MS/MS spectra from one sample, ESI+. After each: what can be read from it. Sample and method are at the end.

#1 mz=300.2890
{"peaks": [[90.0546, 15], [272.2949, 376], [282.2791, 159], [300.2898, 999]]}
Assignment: C18H38NO2+; most likely C18H37NO2 as [M+H]+. No structure assigned. Retention time: 503 s.
Peaks: 300.2898 precursor; 282.2791 C18H36NO+ loss of H2O; 272.2949 C17H38NO+ loss of CO; 90.0546 C3H8NO2+

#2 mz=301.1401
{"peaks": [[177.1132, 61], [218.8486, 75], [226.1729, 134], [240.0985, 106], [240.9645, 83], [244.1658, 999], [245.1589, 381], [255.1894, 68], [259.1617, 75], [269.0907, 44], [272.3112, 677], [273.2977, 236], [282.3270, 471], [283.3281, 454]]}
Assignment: Ion formula C16H22NaO4+; adduct and structure open. This ion alone may not settle the call. Some main peaks are unassigned, so the spectrum may be mixed. Retention time: 475 s.

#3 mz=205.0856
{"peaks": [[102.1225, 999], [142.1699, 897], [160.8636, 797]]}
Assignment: Tentative composition C12H13O3+. This scan alone may not settle the call. Retention time: 495 s.

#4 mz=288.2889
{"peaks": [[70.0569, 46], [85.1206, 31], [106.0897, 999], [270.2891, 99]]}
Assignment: Ion formula C17H38NO2+; adduct and structure open. Some main peaks are unassigned, so the spectrum may be mixed. Retention time: 429 s.

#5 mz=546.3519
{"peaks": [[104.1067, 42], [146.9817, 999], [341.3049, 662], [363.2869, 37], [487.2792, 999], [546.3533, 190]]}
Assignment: Probably LPC 18:0, C26H54NO7P, as [M+Na]+. Retention time: 520 s.
Peaks: 546.3533 precursor; 487.2792 C23H45NaO7P+ loss of C3H9N; 341.3049 C21H41O3+; 146.9817 C2H5NaO4P+; 104.1067 C5H14NO+

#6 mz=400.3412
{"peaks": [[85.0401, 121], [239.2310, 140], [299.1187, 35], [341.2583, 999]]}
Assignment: Ion formula C23H46NO4+; adduct and structure open. This scan alone may not settle the call. Retention time: 427 s.

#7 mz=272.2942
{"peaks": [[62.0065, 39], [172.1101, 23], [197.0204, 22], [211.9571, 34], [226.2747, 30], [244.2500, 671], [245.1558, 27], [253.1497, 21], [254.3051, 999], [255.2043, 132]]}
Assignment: Ion formula C17H38NO+; adduct and structure open. This scan alone may not settle the call. Some main peaks are unassigned, so the spectrum may be mixed. Retention time: 476 s.

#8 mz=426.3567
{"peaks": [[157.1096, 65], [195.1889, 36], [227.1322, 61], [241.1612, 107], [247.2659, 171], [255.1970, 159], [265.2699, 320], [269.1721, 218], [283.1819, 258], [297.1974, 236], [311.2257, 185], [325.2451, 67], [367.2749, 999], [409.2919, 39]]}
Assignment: Ion formula C25H48NO4+; adduct and structure open. This scan alone may not settle the call. Retention time: 440 s.

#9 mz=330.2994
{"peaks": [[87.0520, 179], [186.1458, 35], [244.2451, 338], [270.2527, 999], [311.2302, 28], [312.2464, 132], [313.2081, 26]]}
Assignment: Tentative composition C19H40NO3+. Retention time: 522 s.

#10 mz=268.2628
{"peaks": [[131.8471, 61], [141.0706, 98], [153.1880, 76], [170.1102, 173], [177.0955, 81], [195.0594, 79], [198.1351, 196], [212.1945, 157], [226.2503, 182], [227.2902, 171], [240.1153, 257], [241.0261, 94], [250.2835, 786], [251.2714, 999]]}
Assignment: Tentative composition C17H34NO+. This scan alone may not settle the call. Some main peaks are unassigned, so the spectrum may be mixed. Retention time: 531 s.

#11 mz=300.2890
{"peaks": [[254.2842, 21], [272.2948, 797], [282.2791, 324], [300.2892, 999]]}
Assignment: C18H38NO2+; most likely C18H37NO2 as [M+H]+. No structure assigned. Retention time: 529 s.
Peaks: 300.2892 precursor; 282.2791 C18H36NO+ loss of H2O; 272.2948 C17H38NO+ loss of CO

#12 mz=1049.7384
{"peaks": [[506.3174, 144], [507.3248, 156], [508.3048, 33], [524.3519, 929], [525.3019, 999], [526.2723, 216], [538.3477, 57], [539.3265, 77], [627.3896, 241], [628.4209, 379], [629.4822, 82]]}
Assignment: Tentative composition C52H109N2O14P2+. The selected precursor is its M+2 isotope peak. Retention time: 541 s.

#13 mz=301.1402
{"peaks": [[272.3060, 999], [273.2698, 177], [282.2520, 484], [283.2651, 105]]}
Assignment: Tentative composition C16H22NaO4+. Some main peaks are unassigned, so the spectrum may be mixed. Retention time: 527 s.

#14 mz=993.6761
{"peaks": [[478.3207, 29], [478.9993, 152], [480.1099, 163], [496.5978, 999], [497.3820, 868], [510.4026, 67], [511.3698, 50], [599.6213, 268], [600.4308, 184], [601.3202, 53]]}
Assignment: Tentative composition C48H101N2O14P2+. The selected precursor is its M+2 isotope peak. Retention time: 445 s.

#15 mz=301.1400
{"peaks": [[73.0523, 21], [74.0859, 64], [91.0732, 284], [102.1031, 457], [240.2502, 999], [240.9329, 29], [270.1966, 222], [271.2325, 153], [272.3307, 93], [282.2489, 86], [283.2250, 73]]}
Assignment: Tentative composition C16H22NaO4+. This scan alone may not settle the call. Some main peaks are unassigned, so the spectrum may be mixed. Retention time: 549 s.

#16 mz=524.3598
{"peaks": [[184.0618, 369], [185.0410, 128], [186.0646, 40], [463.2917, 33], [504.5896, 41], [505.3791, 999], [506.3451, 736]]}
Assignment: Tentative composition C26H53NO7P+. The selected precursor is its M+2 isotope peak. Retention time: 465 s.

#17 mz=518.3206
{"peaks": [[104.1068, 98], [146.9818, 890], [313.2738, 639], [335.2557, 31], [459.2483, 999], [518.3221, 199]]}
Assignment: A weak lead: LPC 16:0, C24H50NO7P, [M+Na]+. Retention time: 435 s.
Peaks: 518.3221 precursor; 459.2483 C21H41NaO7P+ loss of C3H9N; 313.2738 C19H37O3+; 146.9818 C2H5NaO4P+; 104.1068 C5H14NO+

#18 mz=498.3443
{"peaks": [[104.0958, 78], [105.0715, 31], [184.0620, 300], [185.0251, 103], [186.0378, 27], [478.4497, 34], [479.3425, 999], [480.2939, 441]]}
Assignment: Tentative composition C24H51NO7P+. The selected precursor is its M+2 isotope peak. Retention time: 453 s.

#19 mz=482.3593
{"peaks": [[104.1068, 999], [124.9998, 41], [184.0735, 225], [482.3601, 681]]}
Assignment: Probably LPC O-16:0, C24H52NO6P, as [M+H]+. Retention time: 485 s.
Peaks: 482.3601 precursor; 184.0735 C5H15NO4P+; 124.9998 C2H6O4P+; 104.1068 C5H14NO+

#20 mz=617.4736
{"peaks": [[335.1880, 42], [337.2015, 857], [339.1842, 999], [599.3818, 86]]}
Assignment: Tentative composition C36H66NaO6+. This scan alone may not settle the call. Retention time: 515 s.

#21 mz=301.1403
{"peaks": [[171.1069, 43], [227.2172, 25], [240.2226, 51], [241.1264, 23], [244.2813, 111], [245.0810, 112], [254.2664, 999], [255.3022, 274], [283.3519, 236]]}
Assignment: Ion formula C16H22NaO4+; adduct and structure open. This scan alone may not settle the call. Some main peaks are unassigned, so the spectrum may be mixed. Retention time: 436 s.

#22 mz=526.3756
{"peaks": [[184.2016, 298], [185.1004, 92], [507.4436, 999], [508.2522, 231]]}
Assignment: Tentative composition C26H55NO7P+. The selected precursor is its M+2 isotope peak. Retention time: 535 s.

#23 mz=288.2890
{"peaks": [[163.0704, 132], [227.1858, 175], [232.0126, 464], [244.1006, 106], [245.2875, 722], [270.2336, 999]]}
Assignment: Tentative composition C17H38NO2+. Retention time: 450 s.

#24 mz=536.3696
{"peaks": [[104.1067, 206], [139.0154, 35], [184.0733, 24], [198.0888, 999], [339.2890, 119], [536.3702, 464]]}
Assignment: Probably LPC 19:1 or its isomer PC O-19:1, C27H54NO7P, as [M+H]+. Retention time: 523 s.
Peaks: 536.3702 precursor; 339.2890 C21H39O3+; 198.0888 C6H17NO4P+; 104.1067 C5H14NO+

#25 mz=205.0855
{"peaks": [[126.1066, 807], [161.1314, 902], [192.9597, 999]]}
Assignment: Tentative composition C12H13O3+. Retention time: 471 s.

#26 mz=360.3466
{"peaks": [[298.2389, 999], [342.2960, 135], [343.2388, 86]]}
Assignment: Tentative composition C21H46NO3+. Retention time: 496 s.

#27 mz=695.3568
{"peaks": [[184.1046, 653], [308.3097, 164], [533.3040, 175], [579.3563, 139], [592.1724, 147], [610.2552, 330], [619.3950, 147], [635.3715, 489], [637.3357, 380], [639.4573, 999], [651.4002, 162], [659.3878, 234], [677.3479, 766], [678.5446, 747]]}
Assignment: Losses from the precursor: H2O to 677.3479, C6H10O5 to 533.3040. Retention time: 469 s.

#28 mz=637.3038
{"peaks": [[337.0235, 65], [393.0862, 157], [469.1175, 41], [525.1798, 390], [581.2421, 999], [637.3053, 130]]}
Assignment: Losses from the precursor: C4H8 to 581.2421. Ranked ion formulas (unconfirmed): C29H49O15+, score 0.74. The first would be C29H48O15 as [M+H]+. Under C29H49O15+: fragments: 581.2421 C25H41O15+, 525.1798 C21H33O15+, 469.1175 C17H25O15+, 393.0862 C11H21O15+, 337.0235 C7H13O15+. Retention time: 474 s.

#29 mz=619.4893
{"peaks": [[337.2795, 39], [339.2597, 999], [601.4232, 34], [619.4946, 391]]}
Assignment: Tentative composition C36H68NaO6+. This scan alone may not settle the call. Some main peaks are unassigned, so the spectrum may be mixed. Retention time: 525 s.

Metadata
Organism or sample type: Homo sapiens
Preparation in this study: Modified Folch chloroform/methanol extraction of 25 µL plasma; reversed-phase CSH C18 LC with positive ESI on an LTQ Orbitrap Velos; Agilent 6560 IM-QTOF also used.
Study design: Plasma lipidomics of two patient cohorts sampled before and one hour after an intervention: exercise treadmill testing or a planned myocardial infarction. Each patient serves as their own control.
Extract: modified Folch chloroform/methanol
Method: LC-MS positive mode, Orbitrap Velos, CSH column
Material: plasma
Title: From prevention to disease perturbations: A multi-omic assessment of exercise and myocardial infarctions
